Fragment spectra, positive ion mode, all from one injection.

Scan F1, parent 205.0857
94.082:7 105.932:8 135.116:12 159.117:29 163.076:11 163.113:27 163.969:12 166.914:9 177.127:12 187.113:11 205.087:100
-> Mass differences fit C2H2O to 163.076. Elutes at 1417 s.

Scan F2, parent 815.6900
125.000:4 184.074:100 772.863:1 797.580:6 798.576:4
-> Probably SM 42:2;O2, C47H93N2O6P, as [M+H]+. What was isolated is the M+2 isotope of that ion. (p = 0.72). Elutes at 1420 s.

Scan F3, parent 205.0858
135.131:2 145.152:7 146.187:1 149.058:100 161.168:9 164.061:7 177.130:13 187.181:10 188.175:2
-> Best ion formula, uncertain: C12H13O3+. This scan alone may not settle the call. Some main peaks are unassigned, so the spectrum may be mixed. Elutes at 1428 s.

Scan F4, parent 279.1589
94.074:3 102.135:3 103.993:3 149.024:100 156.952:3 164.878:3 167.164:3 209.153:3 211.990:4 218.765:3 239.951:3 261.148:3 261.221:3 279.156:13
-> C16H23O4+; most likely C16H22O4 as [M+H]+. No structure assigned. Likely class: Benzene and substituted derivatives. This scan alone may not settle the call. (p = 0.90). Elutes at 1422 s.
Annotated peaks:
- m/z 149.024 C8H5O3+ loss of C8H18O
- m/z 279.156 C16H23O4+ precursor
Ranked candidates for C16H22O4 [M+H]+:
- Dibutyl phthalate, CCCCOC(=O)c1ccccc1C(=O)OCCCC 29%
- Diisobutyl phthalate, CC(C)COC(=O)c1ccccc1C(=O)OCC(C)C 7%
- Octyl hydrogen phthalate, CCCCCCCCOC(=O)c1ccccc1C(=O)O 6%
- other 58%

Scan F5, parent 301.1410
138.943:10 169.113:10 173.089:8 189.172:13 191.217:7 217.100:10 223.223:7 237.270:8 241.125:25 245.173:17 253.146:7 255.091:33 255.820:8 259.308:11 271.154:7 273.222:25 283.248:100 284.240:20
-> Best ion formula, uncertain: C16H22NaO4+. This scan alone may not settle the call. Elutes at 1425 s.

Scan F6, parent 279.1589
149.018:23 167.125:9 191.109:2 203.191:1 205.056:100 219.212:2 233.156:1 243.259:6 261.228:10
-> Ion formula C16H23O4+; adduct and structure open. This scan alone may not settle the call. Some main peaks are unassigned, so the spectrum may be mixed. Elutes at 1422 s.

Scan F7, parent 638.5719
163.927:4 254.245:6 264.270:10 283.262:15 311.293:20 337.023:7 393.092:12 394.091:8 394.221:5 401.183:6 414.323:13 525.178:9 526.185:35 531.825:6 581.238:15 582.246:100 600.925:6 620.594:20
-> Best ion formula, uncertain: C39H76NO5+. This scan alone may not settle the call. Some main peaks are unassigned, so the spectrum may be mixed. Elutes at 1425 s.

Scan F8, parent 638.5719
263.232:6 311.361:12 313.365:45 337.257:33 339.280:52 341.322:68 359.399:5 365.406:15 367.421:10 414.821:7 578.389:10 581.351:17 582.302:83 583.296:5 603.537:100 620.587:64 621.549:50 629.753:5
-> C39H76NO5+; most likely C39H72O5 as [M+NH4]+. No structure assigned. Elutes at 1426 s.

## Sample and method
Source: Homo sapiens
MS platform: LTQ Orbitrap Velos
Study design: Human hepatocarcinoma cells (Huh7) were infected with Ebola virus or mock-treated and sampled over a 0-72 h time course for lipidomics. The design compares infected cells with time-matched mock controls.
Time: 0 h
Method: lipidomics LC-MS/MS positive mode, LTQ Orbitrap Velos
Material: hepatocarcinoma cell line cells
Treatment: mock infection (no virus)
Extract: chloroform/methanol lipid phase (MPLEx)
Dataset: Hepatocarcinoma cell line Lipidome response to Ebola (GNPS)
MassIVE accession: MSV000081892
